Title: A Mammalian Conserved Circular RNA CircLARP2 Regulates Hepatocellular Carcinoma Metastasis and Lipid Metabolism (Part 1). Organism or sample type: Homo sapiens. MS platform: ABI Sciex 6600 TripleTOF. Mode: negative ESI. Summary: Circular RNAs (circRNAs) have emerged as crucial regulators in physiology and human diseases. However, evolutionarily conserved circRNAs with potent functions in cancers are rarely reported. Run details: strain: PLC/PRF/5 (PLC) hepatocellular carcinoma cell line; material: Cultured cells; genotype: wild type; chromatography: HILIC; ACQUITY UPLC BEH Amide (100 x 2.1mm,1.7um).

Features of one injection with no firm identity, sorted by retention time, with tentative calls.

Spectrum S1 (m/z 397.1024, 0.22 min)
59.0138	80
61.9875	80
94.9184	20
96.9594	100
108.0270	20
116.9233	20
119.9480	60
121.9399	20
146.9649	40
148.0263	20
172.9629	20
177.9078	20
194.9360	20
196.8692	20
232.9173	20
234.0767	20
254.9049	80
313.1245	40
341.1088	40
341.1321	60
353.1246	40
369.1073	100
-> Best ion formula, uncertain: C18H16F3N2O5-. Another ion of the same compound would help confirm this. The spectrum may be mixed.

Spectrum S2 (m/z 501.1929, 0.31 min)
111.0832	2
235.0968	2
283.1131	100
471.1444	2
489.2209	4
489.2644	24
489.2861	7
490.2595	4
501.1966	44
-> Tentative formulas, best first: C30H29O7- (50% of fragment height). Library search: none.

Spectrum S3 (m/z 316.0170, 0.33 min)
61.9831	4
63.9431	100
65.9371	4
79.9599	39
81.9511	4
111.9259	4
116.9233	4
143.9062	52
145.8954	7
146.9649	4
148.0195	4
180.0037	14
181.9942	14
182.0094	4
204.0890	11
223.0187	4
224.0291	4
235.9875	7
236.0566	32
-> Reads as inorganic or metal-containing ion.

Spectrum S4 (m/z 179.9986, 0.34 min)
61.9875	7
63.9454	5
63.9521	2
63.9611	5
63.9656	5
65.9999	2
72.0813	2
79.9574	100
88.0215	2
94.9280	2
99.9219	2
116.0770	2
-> Reads as inorganic or metal-containing ion.

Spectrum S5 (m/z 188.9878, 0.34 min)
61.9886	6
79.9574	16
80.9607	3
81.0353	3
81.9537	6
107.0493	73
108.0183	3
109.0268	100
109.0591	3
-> Ion formula C6H5O5S-; adduct and structure open. This scan alone may not settle the call. Some main peaks are unassigned, so the spectrum may be mixed.

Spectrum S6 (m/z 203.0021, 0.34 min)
59.0106	4
77.0394	12 C6H5- (CH2O5S lost)
79.9549	21
79.9662	4
80.9569	4
99.9219	4
100.9259	12
107.0522	12
108.0227	8
109.0283	16 C6H5O2- (CH2O3S lost)
117.9237	4
121.0261	4
121.0648	4
122.0392	8
123.0440	100 C7H7O2- (SO3 lost)
-> Likely formula C7H8O5S ([M-H]-, ion C7H7O5S-). Class: Organic sulfuric acids and derivatives. This scan alone may not settle the call.
Ranked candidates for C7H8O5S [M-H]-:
2-Methoxyphenol sulfate, COc1ccccc1OS(=O)(=O)O 0.23
3-Methoxyphenol sulfate, COc1cccc(OS(=O)(=O)O)c1 0.07
other 0.70

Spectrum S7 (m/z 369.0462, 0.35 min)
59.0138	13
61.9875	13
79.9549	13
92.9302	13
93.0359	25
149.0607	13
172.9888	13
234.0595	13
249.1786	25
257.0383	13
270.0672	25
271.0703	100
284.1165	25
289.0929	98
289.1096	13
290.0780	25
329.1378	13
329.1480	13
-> Losses from the precursor: H3PO4 to 271.0703. Fragments with one fitting formula: 59.0138 C2H3O2-. No confident formula. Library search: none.

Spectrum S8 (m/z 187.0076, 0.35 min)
79.9574	16
106.0413	3
107.0508	100 C7H7O- (*Oc1ccc(C)cc1)
115.0213	4 C5H7OS- (C2O3 lost)
-> Likely p-Cresol sulfate, Cc1ccc(OS(=O)(=O)O)cc1 (C7H8O4S, [M-H]-). Class: Organic sulfuric acids and derivatives.
Ranked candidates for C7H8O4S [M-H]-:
p-Cresol sulfate, Cc1ccc(OS(=O)(=O)O)cc1 0.73
o-cresol sulfate, Cc1ccccc1OS(=O)(=O)O 0.05
other 0.22

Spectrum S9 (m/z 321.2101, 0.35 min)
79.9574	2
96.9594	75 HO4S-
321.2122	100 C16H33O4S- precursor
-> Likely formula C16H34O4S ([M-H]-, ion C16H33O4S-).
Ranked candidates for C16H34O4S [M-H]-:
Hexadecyl sulfate, CCCCCCCCCCCCCCCCOS(=O)(=O)O 0.07
2-hexyldecyl hydrogen sulfate, CCCCCCCCC(CCCCCC)COS(=O)(=O)O 0.04
other 0.89

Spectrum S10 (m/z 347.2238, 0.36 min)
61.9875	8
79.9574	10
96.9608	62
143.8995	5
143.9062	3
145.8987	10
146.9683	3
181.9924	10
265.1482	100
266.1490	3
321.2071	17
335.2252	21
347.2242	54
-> Best ion formula, uncertain: C21H31O4-. Another ion of the same compound would help confirm this. Some main peaks are unassigned, so the spectrum may be mixed. The spectrum may be mixed.

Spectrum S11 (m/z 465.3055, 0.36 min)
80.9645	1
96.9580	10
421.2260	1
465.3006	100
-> Ion formula C27H45O4S-; adduct and structure open.

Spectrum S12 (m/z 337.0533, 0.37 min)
79.9574	7
96.9594	100 HO4S-
122.9770	3
155.9913	2
321.2071	2
335.2226	4
337.0517	64 C19H13O4S- precursor
-> Best ion formula, uncertain: C19H13O4S-. The spectrum may be mixed.
Ranked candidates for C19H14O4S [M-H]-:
chrysen-5-ylmethyl hydrogen sulfate, O=S(=O)(O)OCc1cc2ccccc2c2ccc3ccccc3c12 0.22
benzo[a]anthracen-7-ylmethyl hydrogen sulfate, O=S(=O)(O)OCc1c2ccccc2cc2c1ccc1ccccc12 0.18
other 0.60

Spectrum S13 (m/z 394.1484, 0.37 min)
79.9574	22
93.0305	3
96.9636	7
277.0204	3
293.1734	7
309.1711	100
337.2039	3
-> Tentative formulas, best first: C15H28N3O5S2- (75% of fragment height). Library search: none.

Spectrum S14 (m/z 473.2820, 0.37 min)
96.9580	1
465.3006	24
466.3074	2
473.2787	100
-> Best ion formula, uncertain: C28H42O4P-. This scan alone may not settle the call.

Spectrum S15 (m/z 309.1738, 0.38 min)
79.9549	2
96.9608	44 HO4S-
122.9754	3 C2H3O4S- (C12H26O lost)
293.1807	11
309.1736	100 C14H29O5S- precursor
-> Likely C12-ae1s (tentative), CCCCCCCCCCCCOCCOS(=O)(=O)O or a close isomer (C14H30O5S, [M-H]-). Class: Organic sulfuric acids and derivatives.
Ranked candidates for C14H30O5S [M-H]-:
C12-ae1s (tentative), CCCCCCCCCCCCOCCOS(=O)(=O)O 0.80
other 0.20

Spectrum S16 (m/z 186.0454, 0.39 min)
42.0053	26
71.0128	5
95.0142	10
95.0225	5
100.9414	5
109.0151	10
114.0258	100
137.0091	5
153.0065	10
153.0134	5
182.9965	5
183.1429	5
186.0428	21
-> No confident formula. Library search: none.

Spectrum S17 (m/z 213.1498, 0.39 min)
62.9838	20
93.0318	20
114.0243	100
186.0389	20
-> Best ion formula, uncertain: C12H21O3-. Some main peaks are unassigned, so the spectrum may be mixed.

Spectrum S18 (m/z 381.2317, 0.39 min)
79.9587	1
96.9608	14 HO4S-
122.9817	1
126.9002	1
227.2056	1
265.1528	1
349.1960	1
353.1985	7 C16H33O6S- (C2H4 lost)
367.1743	1
367.2120	3
367.2281	2
381.2291	100 C18H37O6S- precursor
-> Best ion formula, uncertain: C18H37O6S-.
Ranked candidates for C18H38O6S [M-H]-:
[(9S,10S)-9,10-dihydroxyoctadecyl] hydrogen sulfate, CCCCCCCCC(O)C(O)CCCCCCCCOS(=O)(=O)O 0.20
1-hydroperoxyoctadecan-4-yl hydrogen sulfate, CCCCCCCCCCCCCCC(CCCOO)OS(=O)(=O)O 0.08
1,1-diethoxytetradecyl hydrogen sulfate, CCCCCCCCCCCCCC(OCC)(OCC)OS(=O)(=O)O 0.07
2,2-dihydroxyoctadecyl hydrogen sulfate, CCCCCCCCCCCCCCCCC(O)(O)COS(=O)(=O)O 0.05
other 0.60

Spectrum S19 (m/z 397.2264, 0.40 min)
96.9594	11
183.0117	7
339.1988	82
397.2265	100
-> Best ion formula, uncertain: C18H37O7S-. Another ion of the same compound would help confirm this.

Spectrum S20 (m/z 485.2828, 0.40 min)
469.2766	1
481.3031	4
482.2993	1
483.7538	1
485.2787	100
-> Best ion formula, uncertain: C22H45O9S-. Another ion of the same compound would help confirm this.

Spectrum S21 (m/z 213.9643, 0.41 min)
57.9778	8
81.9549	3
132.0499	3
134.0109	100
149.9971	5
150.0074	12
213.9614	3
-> Ion formula C7H4NO3S2-; adduct and structure open. This scan alone may not settle the call. Some main peaks are unassigned, so the spectrum may be mixed.

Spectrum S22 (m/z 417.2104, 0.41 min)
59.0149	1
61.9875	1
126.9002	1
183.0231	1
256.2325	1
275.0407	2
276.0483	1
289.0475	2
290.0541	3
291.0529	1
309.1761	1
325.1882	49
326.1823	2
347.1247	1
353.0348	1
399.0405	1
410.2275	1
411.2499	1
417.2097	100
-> Best ion formula, uncertain: C18H38ClO6S-. Another ion of the same compound would help confirm this.
